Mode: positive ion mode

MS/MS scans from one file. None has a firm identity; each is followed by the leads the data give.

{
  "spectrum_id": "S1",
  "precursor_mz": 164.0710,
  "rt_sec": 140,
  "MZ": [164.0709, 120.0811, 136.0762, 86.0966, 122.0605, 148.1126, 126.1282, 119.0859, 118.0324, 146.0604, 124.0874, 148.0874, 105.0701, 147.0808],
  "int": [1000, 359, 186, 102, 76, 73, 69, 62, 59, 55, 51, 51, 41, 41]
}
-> Best ion formula, uncertain: C9H10NO2+. Confidence 0.70.
Fragment ions: 105.0701 C8H9+ (CHNO2 lost); 120.0811 C8H10N+ (CO2 lost); 122.0605 C7H8NO+ (C2H2O lost); 136.0762 C8H10NO+ (CO lost); 146.0604 C9H8NO+ (H2O lost); 164.0709 precursor

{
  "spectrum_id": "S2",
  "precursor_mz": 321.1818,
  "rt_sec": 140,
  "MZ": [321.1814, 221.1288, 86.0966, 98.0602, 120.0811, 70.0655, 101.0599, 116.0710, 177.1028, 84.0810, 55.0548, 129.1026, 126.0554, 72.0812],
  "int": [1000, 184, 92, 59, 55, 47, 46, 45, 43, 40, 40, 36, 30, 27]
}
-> Candidate ion formulas, none certain: C17H25N2O4+ (93% of fragment height). Top candidate: [M+H]+ of C17H24N2O4. Under C17H25N2O4+: fragment formulas: 221.1288 C12H17N2O2+, 177.1028 C10H13N2O+, 129.1026 C6H13N2O+, 126.0554 C6H8NO2+, 120.0811 C8H10N+, 116.0710 C5H10NO2+, 101.0599 C5H9O2+, 98.0602 C5H8NO+, 86.0966 C5H12N+, 84.0810 C5H10N+, 72.0812 C4H10N+, 70.0655 C4H8N+, 55.0548 C4H7+. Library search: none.

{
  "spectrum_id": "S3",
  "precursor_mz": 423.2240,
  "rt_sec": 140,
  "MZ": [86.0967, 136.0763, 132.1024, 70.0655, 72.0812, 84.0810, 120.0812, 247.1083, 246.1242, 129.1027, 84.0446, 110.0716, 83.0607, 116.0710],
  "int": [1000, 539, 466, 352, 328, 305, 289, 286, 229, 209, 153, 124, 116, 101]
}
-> Tentatively Gln-Tyr-Ile, CCC(C)C(NC(=O)C(Cc1ccc(O)cc1)NC(=O)C(N)CCC(N)=O)C(=O)O or a related isomer (C20H30N4O6, [M+H]+). Confidence 0.52.
Fragment ions: 70.0655 C4H8N+; 72.0812 C4H10N+; 83.0607 C4H7N2+; 84.0446 C4H6NO+; 84.0810 C5H10N+; 86.0967 C5H12N+; 110.0716 C5H8N3+; 116.0710 C5H10NO2+; 120.0812 C8H10N+; 129.1027 C6H13N2O+; 132.1024 C6H14NO2+; 136.0763 C8H10NO+; 246.1242 C13H16N3O2+; 247.1083 C13H15N2O3+
Possible structures for C20H30N4O6 [M+H]+ (probability): Gln-Tyr-Leu, CC(C)CC(NC(=O)C(Cc1ccc(O)cc1)NC(=O)C(N)CCC(N)=O)C(=O)O, p=17%; Gln-Tyr-Ile, CCC(C)C(NC(=O)C(Cc1ccc(O)cc1)NC(=O)C(N)CCC(N)=O)C(=O)O, p=14%; something else, p=69%

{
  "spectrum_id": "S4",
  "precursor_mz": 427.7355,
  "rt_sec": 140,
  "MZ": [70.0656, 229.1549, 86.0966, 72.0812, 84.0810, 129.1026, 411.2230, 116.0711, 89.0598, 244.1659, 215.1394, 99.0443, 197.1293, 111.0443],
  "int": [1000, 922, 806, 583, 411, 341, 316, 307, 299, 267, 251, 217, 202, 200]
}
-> By mass alone: 129.1026 C6H13N2O+, 116.0711 C5H10NO2+, 111.0443 C6H7O2+, 99.0443 C5H7O2+, 89.0598 C4H9O2+, 86.0966 C5H12N+, 84.0810 C5H10N+, 72.0812 C4H10N+, 70.0656 C4H8N+. Often a marker: 89.0598 (polyethylene glycol unit), 86.0966 (leucine or isoleucine immonium), 84.0810 (lysine or pipecolate immonium); isomers are possible. Formula: undetermined. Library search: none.

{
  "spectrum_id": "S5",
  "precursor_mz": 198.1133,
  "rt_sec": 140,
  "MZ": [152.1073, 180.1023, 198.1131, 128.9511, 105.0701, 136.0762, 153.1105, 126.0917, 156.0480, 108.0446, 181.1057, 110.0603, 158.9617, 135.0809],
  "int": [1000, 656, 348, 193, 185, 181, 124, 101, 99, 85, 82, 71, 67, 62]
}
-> C10H16NO3+; most likely C10H15NO3 as [M+H]+. No structure assigned. Confidence 0.73.
Fragment ions: 105.0701 C8H9+ (C2H7NO3 lost); 108.0446 C6H6NO+ (C4H10O2 lost); 110.0603 C6H8NO+ (C4H8O2 lost); 126.0917 C7H12NO+ (C3H4O2 lost); 135.0809 C9H11O+ (CH5NO2 lost); 136.0762 C8H10NO+ (C2H6O2 lost); 152.1073 C9H14NO+ (CH2O2 lost); 180.1023 C10H14NO2+ (H2O lost); 198.1131 precursor

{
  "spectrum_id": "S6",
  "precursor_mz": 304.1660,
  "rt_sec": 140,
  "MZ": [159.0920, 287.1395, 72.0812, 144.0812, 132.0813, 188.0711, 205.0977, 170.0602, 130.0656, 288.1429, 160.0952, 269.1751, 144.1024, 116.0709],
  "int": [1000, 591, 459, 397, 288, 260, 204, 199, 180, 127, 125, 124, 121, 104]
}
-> [M+H]+ of C16H21N3O3; probably Val-trp, CC(C)C(N)C(=O)NC(Cc1c[nH]c2ccccc12)C(=O)O or a near isomer. Confidence 0.73.
Fragment ions: 72.0812 C4H10N+; 116.0709 C5H10NO2+; 130.0656 C9H8N+; 132.0813 C9H10N+; 144.0812 C10H10N+; 144.1024 C7H14NO2+; 159.0920 C10H11N2+; 170.0602 C11H8NO+; 188.0711 C11H10NO2+; 205.0977 C11H13N2O2+ (C5H9NO lost); 287.1395 C16H19N2O3+ (NH3 lost)
Possible structures for C16H21N3O3 [M+H]+ (probability): Val-trp, CC(C)C(N)C(=O)NC(Cc1c[nH]c2ccccc12)C(=O)O, p=73%; tryptophylvaline, CC(C)C(NC(=O)C(N)Cc1c[nH]c2ccccc12)C(=O)O, p=4%; 2-(2-aminopentanoylamino)-3-(1H-indol-3-yl)propanoic acid, CCCC(N)C(=O)NC(Cc1c[nH]c2ccccc12)C(=O)O, p=3%; something else, p=20%

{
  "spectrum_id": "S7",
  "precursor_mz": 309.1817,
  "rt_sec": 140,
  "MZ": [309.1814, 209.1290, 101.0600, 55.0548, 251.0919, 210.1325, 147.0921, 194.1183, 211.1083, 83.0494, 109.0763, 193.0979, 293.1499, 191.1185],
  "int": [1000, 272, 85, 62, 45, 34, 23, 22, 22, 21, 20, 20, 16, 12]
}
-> Best ion formula, uncertain: C16H25N2O4+. This spectrum alone may not be enough to confirm it. Confidence 0.75.
Fragment ions: 55.0548 C4H7+; 83.0494 C5H7O+; 101.0600 C5H9O2+; 109.0763 C6H9N2+; 147.0921 C9H11N2+; 191.1185 C11H15N2O+; 193.0979 C10H13N2O2+; 194.1183 C11H16NO2+; 209.1290 C11H17N2O2+; 211.1083 C10H15N2O3+ (C6H10O lost); 293.1499 C15H21N2O4+ (CH4 lost); 309.1814 precursor
Possible structures for C16H24N2O4 [M+H]+ (probability): CC(=O)NC(C(=O)NC(CO)Cc1ccc(O)cc1)C(C)C (in silico), p=14%; something else, p=86%

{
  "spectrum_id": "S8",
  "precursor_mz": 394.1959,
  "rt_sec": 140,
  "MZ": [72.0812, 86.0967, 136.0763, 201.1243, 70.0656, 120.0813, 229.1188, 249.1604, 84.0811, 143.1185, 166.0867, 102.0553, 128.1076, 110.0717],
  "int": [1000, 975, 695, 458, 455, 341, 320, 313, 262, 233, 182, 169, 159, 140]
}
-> [M+H]+ of C19H27N3O6; probably Glu-Val-Phe, CC(C)C(NC(=O)C(N)CCC(=O)O)C(=O)NC(Cc1ccccc1)C(=O)O or a near isomer. Confidence 0.80.
Fragment ions: 70.0656 C4H8N+; 72.0812 C4H10N+; 84.0811 C5H10N+; 86.0967 C5H12N+; 102.0553 C4H8NO2+; 110.0717 C5H8N3+; 120.0813 C8H10N+; 128.1076 C7H14NO+; 136.0763 C8H10NO+; 143.1185 C7H15N2O+; 166.0867 C9H12NO2+; 201.1243 C9H17N2O3+; 229.1188 C10H17N2O4+; 249.1604 C14H21N2O2+

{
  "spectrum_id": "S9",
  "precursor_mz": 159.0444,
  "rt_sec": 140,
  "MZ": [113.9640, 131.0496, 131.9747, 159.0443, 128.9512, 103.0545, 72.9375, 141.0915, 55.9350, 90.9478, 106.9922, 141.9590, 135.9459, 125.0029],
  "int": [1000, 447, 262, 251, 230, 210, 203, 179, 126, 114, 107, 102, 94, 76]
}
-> Best ion formula, uncertain: C10H7O2+. Possibly formed in the source. Some main peaks are unassigned, so the spectrum may be mixed.

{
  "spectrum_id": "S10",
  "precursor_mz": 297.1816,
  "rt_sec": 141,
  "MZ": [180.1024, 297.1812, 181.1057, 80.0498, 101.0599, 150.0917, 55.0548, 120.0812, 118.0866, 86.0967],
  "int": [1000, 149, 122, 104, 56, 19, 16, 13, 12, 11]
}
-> Candidate ion formulas, none certain: C15H25N2O4+ (86% of fragment height). Top candidate: [M+H]+ of C15H24N2O4. Under C15H25N2O4+: assigned ions: 180.1024 C10H14NO2+, 101.0599 C5H9O2+, 80.0498 C5H6N+. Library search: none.

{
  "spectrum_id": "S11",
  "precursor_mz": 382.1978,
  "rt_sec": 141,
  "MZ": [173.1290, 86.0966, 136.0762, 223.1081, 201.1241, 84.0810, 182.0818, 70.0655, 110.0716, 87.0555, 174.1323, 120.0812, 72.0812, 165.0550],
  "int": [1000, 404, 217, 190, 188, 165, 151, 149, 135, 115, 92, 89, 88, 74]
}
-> C18H28N3O6+; most likely C18H27N3O6 as [M+H]+. No structure assigned. Confidence 1.00.
Fragment ions: 70.0655 C4H8N+; 72.0812 C4H10N+; 84.0810 C5H10N+; 86.0966 C5H12N+; 87.0555 C3H7N2O+; 110.0716 C5H8N3+; 120.0812 C8H10N+; 136.0762 C8H10NO+; 165.0550 C9H9O3+; 173.1290 C8H17N2O2+; 182.0818 C9H12NO3+; 201.1241 C9H17N2O3+; 223.1081 C11H15N2O3+
Possible structures for C18H27N3O6 [M+H]+ (probability): Ser-Leu-Tyr, CC(C)CC(NC(=O)C(N)CO)C(=O)NC(Cc1ccc(O)cc1)C(=O)O, p=30%; Ser-Ile-Tyr, CCC(C)C(NC(=O)C(N)CO)C(=O)NC(Cc1ccc(O)cc1)C(=O)O, p=12%; something else, p=58%

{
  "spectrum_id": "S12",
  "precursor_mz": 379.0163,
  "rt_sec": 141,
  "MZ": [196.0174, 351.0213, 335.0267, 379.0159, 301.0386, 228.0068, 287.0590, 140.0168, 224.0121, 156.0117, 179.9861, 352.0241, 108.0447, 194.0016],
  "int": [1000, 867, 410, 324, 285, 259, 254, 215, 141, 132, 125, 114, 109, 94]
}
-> Neutral losses: CO to 351.0213, CO2 to 335.0267. By mass alone: 108.0447 C6H6NO+. Formula: undetermined. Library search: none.

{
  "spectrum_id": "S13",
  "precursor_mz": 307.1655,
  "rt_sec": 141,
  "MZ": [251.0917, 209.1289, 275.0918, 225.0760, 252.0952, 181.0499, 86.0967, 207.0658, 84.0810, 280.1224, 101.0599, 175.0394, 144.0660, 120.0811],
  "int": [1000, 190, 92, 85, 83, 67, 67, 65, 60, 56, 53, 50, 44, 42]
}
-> Best ion formula, uncertain: C16H23N2O4+. Another ion of the same compound would help confirm this. Some main peaks are unassigned, so the spectrum may be mixed.

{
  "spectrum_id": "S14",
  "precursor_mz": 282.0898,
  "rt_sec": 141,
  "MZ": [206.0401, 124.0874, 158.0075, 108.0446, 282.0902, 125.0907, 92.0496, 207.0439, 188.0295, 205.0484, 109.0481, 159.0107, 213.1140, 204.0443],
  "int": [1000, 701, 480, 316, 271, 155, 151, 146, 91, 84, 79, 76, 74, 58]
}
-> By mass alone: 124.0874 C6H10N3+, 108.0446 C6H6NO+, 92.0496 C6H6N+. Formula: undetermined. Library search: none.

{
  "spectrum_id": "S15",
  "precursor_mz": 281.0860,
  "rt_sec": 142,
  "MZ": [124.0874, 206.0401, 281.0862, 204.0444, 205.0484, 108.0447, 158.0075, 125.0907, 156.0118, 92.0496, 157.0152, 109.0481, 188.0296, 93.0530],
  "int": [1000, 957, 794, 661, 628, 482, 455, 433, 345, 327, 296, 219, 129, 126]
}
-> By mass alone: 124.0874 C6H10N3+. Formula: undetermined. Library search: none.

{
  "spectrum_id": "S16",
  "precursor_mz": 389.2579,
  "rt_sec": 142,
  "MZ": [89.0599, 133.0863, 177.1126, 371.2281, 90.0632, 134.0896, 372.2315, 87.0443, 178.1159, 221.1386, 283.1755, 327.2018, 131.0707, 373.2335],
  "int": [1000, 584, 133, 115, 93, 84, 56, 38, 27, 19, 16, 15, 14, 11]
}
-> Likely Octaethylene glycol, OCCOCCOCCOCCOCCOCCOCCOCCO (C16H34O9, [M+NH4]+). The selected precursor is its M+1 isotope peak. Confidence 0.84.

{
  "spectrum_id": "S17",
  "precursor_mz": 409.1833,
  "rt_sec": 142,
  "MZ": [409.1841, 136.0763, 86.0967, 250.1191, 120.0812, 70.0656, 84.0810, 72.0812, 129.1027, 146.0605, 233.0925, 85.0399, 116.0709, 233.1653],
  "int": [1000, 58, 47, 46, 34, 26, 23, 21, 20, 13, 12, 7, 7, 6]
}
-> By mass alone: 136.0763 C8H10NO+, 129.1027 C6H13N2O+, 120.0812 C8H10N+, 116.0709 C5H10NO2+, 86.0967 C5H12N+, 85.0399 C3H5N2O+, 84.0810 C5H10N+, 72.0812 C4H10N+, 70.0656 C4H8N+. Often a marker: 136.0763 (tyrosine immonium), 120.0812 (phenylalanine immonium), 86.0967 (leucine or isoleucine immonium); isomers are possible. Candidate ion formulas, none certain: C17H25N6O6+ (100% of fragment height). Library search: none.

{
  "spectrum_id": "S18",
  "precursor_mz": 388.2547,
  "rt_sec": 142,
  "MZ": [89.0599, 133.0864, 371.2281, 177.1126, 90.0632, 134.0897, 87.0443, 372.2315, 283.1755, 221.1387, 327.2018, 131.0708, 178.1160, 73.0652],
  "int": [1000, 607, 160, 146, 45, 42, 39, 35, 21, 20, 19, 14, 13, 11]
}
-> Likely Octaethylene glycol, OCCOCCOCCOCCOCCOCCOCCOCCO (C16H34O9, [M+NH4]+). Class: Organooxygen compounds. Confidence 0.90.
Fragment ions: 89.0599 C4H9O2+ (piece *CCOCCO); 133.0864 C6H13O3+ (piece *CCOCCOCCO); 177.1126 C8H17O4+ (piece *CCOCCOCCOCCO); 371.2281 C16H35O9+ (NH3 lost)
Possible structures for C16H34O9 [M+NH4]+ (probability): Octaethylene glycol, OCCOCCOCCOCCOCCOCCOCCOCCO, p=90%; something else, p=10%

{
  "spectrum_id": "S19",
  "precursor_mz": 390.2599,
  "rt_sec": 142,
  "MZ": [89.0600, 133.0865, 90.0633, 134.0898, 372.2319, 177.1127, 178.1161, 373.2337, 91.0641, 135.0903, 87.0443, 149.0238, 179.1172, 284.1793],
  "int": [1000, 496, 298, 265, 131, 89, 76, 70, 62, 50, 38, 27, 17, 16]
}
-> Candidate ion formulas, none certain: C18H36N3O6+ (51% of fragment height). Top candidate: [M+H]+ of C18H35N3O6. Under C18H36N3O6+: main product ions: 373.2337 C18H33N2O6+, 177.1127 C8H17O4+, 133.0865 C6H13O3+, 89.0600 C4H9O2+. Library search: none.

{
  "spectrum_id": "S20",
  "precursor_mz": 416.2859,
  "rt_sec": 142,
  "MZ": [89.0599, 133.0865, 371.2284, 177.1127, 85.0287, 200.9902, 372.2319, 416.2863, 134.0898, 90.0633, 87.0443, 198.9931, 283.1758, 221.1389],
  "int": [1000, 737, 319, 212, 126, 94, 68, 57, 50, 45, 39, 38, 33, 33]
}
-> C18H42NO9+; most likely C18H38O9 as [M+NH4]+. No structure assigned. Confidence 0.83.
Fragment ions: 85.0287 C4H5O2+; 89.0599 C4H9O2+; 133.0865 C6H13O3+; 177.1127 C8H17O4+; 371.2284 C16H35O9+ (C2H7N lost); 416.2863 precursor
Possible structures for C18H38O9 [M+NH4]+ (probability): 3,6,9,12,15,18,21,24-octaoxahexacosan-1-ol, CCOCCOCCOCCOCCOCCOCCOCCOCCO, p=41%; something else, p=59%

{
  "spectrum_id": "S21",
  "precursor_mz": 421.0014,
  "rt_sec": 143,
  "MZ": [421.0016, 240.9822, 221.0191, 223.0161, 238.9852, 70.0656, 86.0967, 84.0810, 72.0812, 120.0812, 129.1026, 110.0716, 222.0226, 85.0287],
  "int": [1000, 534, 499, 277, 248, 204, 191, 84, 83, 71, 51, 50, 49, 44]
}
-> By mass alone: 129.1026 C6H13N2O+, 120.0812 C8H10N+, 110.0716 C5H8N3+, 86.0967 C5H12N+, 85.0287 C4H5O2+, 84.0810 C5H10N+, 72.0812 C4H10N+, 70.0656 C4H8N+. Often a marker: 86.0967 (leucine or isoleucine immonium), 84.0810 (lysine or pipecolate immonium), 70.0656 (proline immonium); isomers are possible. Formula: undetermined. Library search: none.

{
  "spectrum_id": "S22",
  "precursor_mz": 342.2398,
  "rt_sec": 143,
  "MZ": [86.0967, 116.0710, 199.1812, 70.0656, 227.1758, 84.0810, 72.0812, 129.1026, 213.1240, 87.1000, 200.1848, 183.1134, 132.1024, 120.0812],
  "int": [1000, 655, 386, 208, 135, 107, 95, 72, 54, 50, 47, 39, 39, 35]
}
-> Tentatively Ile-Ile-Pro, CCC(C)C(N)C(=O)NC(C(=O)N1CCCC1C(=O)O)C(C)CC or a related isomer (C17H31N3O4, [M+H]+). Confidence 0.52.
Fragment ions: 70.0656 C4H8N+; 72.0812 C4H10N+; 84.0810 C5H10N+; 86.0967 C5H12N+; 116.0710 C5H10NO2+; 129.1026 C6H13N2O+; 199.1812 C11H23N2O+; 213.1240 C10H17N2O3+; 227.1758 C12H23N2O2+
Possible structures for C17H31N3O4 [M+H]+ (probability): Ile-Ile-Pro, CCC(C)C(N)C(=O)NC(C(=O)N1CCCC1C(=O)O)C(C)CC, p=25%; Ile-Leu-Pro, CCC(C)C(N)C(=O)NC(CC(C)C)C(=O)N1CCCC1C(=O)O, p=8%; Leu-Ile-Pro, CCC(C)C(NC(=O)C(N)CC(C)C)C(=O)N1CCCC1C(=O)O, p=5%; Leu-Leu-Pro, CC(C)CC(N)C(=O)NC(CC(C)C)C(=O)N1CCCC1C(=O)O, p=5%; something else, p=57%

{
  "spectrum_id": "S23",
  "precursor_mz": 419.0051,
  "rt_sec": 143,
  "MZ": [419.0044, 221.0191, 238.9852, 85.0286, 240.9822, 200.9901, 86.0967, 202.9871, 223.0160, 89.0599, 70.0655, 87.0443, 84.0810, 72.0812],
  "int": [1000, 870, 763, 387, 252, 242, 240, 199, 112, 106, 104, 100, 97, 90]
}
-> By mass alone: 89.0599 C4H9O2+, 87.0443 C4H7O2+, 86.0967 C5H12N+, 85.0286 C4H5O2+, 84.0810 C5H10N+, 72.0812 C4H10N+, 70.0655 C4H8N+. Often a marker: 86.0967 (leucine or isoleucine immonium); isomers are possible. Formula: undetermined. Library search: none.

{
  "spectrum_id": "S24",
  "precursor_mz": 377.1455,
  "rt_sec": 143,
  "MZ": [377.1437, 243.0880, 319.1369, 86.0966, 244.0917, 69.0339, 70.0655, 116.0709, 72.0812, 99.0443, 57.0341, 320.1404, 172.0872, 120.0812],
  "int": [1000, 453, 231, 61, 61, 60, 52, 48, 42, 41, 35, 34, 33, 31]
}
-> By mass alone: 172.0872 C10H10N3+, 120.0812 C8H10N+, 116.0709 C5H10NO2+, 99.0443 C5H7O2+, 86.0966 C5H12N+, 72.0812 C4H10N+, 70.0655 C4H8N+, 69.0339 C4H5O+, 57.0341 C3H5O+. Formula: undetermined. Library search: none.

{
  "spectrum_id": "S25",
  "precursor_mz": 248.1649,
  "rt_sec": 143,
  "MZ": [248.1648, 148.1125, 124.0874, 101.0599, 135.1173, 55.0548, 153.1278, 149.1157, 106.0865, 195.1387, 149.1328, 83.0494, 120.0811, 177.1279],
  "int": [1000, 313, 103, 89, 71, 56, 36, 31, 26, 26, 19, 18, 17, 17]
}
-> Best ion formula, uncertain: C15H22NO2+. Confidence 0.78.
Fragment ions: 55.0548 C4H7+; 83.0494 C5H7O+; 101.0599 C5H9O2+; 106.0865 C4H12NO2+; 120.0811 C8H10N+; 135.1173 C10H15+; 148.1125 C10H14N+; 149.1328 C11H17+ (C4H5NO2 lost); 153.1278 C10H17O+ (C5H5NO lost); 177.1279 C12H17O+ (C3H5NO lost); 195.1387 C12H19O2+ (C3H3N lost); 248.1648 precursor

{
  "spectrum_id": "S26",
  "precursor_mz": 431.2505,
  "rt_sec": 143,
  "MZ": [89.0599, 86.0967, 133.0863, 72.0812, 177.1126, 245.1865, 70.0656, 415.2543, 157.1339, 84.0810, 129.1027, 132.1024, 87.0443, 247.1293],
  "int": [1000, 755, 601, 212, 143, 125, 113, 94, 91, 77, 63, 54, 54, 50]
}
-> By mass alone: 157.1339 C8H17N2O+, 133.0863 C6H13O3+, 132.1024 C6H14NO2+, 129.1027 C6H13N2O+, 89.0599 C4H9O2+, 87.0443 C4H7O2+, 86.0967 C5H12N+, 84.0810 C5H10N+, 72.0812 C4H10N+, 70.0656 C4H8N+. Often a marker: 133.0863 (polyethylene glycol unit), 89.0599 (polyethylene glycol unit), 86.0967 (leucine or isoleucine immonium); isomers are possible. Candidate ion formulas, none certain: C19H35N4O7+ (93% of fragment height). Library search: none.

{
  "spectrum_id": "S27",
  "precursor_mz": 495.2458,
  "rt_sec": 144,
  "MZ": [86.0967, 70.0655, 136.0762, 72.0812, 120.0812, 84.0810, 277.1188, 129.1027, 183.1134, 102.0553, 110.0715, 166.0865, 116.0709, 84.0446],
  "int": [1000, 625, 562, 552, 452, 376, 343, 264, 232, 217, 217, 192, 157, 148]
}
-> C23H35N4O8+; most likely C23H34N4O8 as [M+H]+. No structure assigned. Confidence 0.79.
Fragment ions: 70.0655 C4H8N+; 72.0812 C4H10N+; 84.0446 C4H6NO+; 84.0810 C5H10N+; 86.0967 C5H12N+; 102.0553 C4H8NO2+; 110.0715 C5H8N3+; 116.0709 C5H10NO2+; 120.0812 C8H10N+; 129.1027 C6H13N2O+; 136.0762 C8H10NO+; 166.0865 C9H12NO2+; 183.1134 C9H15N2O2+; 277.1188 C14H17N2O4+
Possible structures for C23H34N4O8 [M+H]+ (probability): CC(C)C(N)C(=O)NC(C(=O)NC(CCC(=O)O)C(=O)NC(Cc1ccccc1)C(=O)O)C(C)O (in silico), p=10%; something else, p=90%

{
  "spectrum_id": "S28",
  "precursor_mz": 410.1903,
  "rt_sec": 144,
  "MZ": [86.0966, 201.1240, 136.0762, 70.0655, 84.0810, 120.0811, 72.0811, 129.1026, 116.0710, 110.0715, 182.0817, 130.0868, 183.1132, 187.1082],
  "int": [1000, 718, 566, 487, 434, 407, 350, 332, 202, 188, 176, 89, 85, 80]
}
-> By mass alone: 136.0762 C8H10NO+, 130.0868 C6H12NO2+, 129.1026 C6H13N2O+, 120.0811 C8H10N+, 116.0710 C5H10NO2+, 110.0715 C5H8N3+, 86.0966 C5H12N+, 84.0810 C5H10N+, 72.0811 C4H10N+, 70.0655 C4H8N+. Often a marker: 136.0762 (tyrosine immonium), 120.0811 (phenylalanine immonium), 110.0715 (histidine immonium); isomers are possible. Candidate ion formulas, none certain: C17H29N3NaO7+ (97% of fragment height). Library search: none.

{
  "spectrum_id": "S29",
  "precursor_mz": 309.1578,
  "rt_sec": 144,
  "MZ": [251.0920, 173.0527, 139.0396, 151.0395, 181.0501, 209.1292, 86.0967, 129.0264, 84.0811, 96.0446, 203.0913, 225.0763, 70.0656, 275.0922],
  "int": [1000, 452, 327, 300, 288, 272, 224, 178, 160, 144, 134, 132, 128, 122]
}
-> By mass alone: 96.0446 C5H6NO+, 86.0967 C5H12N+, 84.0811 C5H10N+, 70.0656 C4H8N+. Often a marker: 86.0967 (leucine or isoleucine immonium), 84.0811 (lysine or pipecolate immonium); isomers are possible. Formula: undetermined. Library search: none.
